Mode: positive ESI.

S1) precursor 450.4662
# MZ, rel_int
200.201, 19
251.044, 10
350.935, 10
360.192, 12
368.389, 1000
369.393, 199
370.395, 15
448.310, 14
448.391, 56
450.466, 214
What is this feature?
Ion C30H60NO+, likely [M+H]+ of C30H59NO; structure open. Likely class: Fatty Acyls. Confidence 0.80. Observed at 11.6 min.
Peak assignments: 368.389 C24H50NO+; 450.466 precursor

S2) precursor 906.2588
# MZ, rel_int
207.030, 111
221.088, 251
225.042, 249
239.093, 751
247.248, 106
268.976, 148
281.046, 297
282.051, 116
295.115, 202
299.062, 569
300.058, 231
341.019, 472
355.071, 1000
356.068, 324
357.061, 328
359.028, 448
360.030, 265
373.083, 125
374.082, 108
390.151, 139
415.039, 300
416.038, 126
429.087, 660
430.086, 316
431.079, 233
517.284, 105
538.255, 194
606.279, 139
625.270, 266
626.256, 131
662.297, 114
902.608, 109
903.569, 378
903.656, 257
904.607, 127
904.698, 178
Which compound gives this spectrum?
Reads as siloxane background ion. This scan alone may not settle the call. Confidence 0.93. Observed at 11.6 min.

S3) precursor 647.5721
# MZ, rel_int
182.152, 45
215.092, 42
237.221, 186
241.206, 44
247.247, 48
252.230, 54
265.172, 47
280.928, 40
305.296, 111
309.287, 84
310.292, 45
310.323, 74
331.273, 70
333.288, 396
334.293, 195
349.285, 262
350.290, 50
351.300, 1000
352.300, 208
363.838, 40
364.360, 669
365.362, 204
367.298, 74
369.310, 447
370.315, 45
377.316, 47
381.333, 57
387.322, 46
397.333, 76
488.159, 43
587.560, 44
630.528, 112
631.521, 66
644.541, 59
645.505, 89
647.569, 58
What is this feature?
Ion formula probably C40H75N2O4+. This ion alone may not settle the call. Confidence 0.69. Observed at 11.8 min.
Peak assignments: 237.221 C16H29O+; 331.273 C21H35N2O+; 333.288 C21H37N2O+; 349.285 C21H37N2O2+; 351.300 C21H39N2O2+; 369.310 C21H41N2O3+; 377.316 C23H41N2O2+; 387.322 C21H43N2O4+; 397.333 C24H45O4+; 647.569 precursor

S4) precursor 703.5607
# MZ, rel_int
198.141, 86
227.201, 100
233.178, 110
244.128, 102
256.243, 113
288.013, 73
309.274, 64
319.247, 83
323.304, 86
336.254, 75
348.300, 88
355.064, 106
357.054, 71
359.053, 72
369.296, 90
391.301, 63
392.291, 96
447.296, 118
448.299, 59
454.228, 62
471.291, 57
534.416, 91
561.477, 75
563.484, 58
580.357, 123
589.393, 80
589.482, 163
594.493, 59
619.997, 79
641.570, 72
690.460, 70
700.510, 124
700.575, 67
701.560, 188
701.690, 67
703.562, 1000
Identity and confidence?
Ion formula probably C40H76N2NaO6+. This ion alone may not settle the call. Observed at 11.8 min.

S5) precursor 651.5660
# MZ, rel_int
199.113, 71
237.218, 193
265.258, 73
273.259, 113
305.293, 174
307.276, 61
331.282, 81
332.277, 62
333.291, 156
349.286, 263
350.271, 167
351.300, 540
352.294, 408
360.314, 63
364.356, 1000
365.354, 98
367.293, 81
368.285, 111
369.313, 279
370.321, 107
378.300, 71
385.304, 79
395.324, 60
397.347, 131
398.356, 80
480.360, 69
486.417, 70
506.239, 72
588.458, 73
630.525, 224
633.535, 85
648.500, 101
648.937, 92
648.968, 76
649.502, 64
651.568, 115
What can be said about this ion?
Ion C39H75N2O5+, likely [M+H]+ of C39H74N2O5; structure open. Likely class: Carboxylic acids and derivatives. This scan alone may not settle the call. Confidence 0.92. Observed at 11.8 min.
Peak assignments: 333.291 C21H37N2O+; 349.286 C21H37N2O2+; 350.271 C24H34N2+•; 351.300 C21H39N2O2+; 364.356 C24H46NO+; 365.354 C23H45N2O+; 378.300 C23H40NO3+; 486.417 C28H56NO5+; 651.568 precursor
Structure candidates for C39H74N2O5 [M+H]+, most likely first: CCCCCCCCC=CCCCCCCCC(=O)OC(CCCCCCCCCCCCC)CC(=O)NC(CCCN)C(=O)O (in silico) 0.08; CCCCCCCCC=CCCCCCCCC(=O)OC(CCCCCCCC)CCCCCCC(=O)NC(CCCN)C(=O)O 0.07; not listed 0.85

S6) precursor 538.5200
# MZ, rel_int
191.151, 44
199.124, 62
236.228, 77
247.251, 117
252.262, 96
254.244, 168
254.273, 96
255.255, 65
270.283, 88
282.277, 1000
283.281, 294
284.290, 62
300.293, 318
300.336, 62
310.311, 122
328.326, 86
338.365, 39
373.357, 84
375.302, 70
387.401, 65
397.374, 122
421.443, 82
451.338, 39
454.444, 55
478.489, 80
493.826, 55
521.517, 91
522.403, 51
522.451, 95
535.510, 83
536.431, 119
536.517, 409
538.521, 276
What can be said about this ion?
The ion is C34H68NO3+. Observed at 12.0 min.

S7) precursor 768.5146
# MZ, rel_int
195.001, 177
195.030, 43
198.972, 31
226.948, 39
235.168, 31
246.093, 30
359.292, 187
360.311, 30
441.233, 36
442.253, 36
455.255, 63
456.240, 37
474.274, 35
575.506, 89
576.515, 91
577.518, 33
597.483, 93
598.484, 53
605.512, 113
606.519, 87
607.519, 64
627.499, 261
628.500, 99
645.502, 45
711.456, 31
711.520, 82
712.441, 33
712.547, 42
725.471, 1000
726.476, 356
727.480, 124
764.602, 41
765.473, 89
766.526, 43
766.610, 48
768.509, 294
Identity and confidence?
[M+Na]+ of C40H76NO9P; a weak lead is CCCCCCCCC=CCCCCCCCC(=O)NCCOP(=O)(O)OCC(COC(=O)CCCCCCCCCCCC)OC(=O)CCC or something close to it. This ion alone may not settle the call. Confidence 0.51. Observed at 12.1 min.
Peak assignments: 598.484 C38H64NO4+; 725.471 C38H71NaO9P+; 768.509 precursor

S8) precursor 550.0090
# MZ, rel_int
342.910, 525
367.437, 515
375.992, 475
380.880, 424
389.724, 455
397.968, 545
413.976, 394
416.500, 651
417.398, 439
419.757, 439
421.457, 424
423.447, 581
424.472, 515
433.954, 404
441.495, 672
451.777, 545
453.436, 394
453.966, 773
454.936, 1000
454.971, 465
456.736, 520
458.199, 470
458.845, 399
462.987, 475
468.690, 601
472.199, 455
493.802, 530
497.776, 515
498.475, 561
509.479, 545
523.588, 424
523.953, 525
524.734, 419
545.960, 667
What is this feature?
Reads as inorganic or metal-containing ion. Confidence 0.65. Observed at 12.3 min.

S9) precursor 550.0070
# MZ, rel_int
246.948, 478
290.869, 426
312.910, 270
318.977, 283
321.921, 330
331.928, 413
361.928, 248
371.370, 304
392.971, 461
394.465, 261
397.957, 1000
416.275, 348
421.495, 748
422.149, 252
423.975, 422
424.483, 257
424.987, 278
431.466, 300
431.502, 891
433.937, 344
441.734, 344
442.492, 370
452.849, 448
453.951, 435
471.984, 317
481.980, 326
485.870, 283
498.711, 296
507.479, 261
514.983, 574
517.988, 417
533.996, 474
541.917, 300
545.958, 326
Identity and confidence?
Reads as inorganic or metal-containing ion. Confidence 0.65. Observed at 12.6 min.

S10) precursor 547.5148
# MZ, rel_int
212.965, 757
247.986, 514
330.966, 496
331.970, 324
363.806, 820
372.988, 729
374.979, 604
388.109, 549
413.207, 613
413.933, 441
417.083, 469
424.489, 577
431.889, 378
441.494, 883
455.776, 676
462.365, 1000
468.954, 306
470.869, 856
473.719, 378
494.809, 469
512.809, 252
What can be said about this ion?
Reads as inorganic or metal-containing ion. Confidence 0.65. Observed at 12.7 min.

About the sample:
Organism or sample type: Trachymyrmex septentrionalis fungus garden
Mass spectrometer: maXis
Study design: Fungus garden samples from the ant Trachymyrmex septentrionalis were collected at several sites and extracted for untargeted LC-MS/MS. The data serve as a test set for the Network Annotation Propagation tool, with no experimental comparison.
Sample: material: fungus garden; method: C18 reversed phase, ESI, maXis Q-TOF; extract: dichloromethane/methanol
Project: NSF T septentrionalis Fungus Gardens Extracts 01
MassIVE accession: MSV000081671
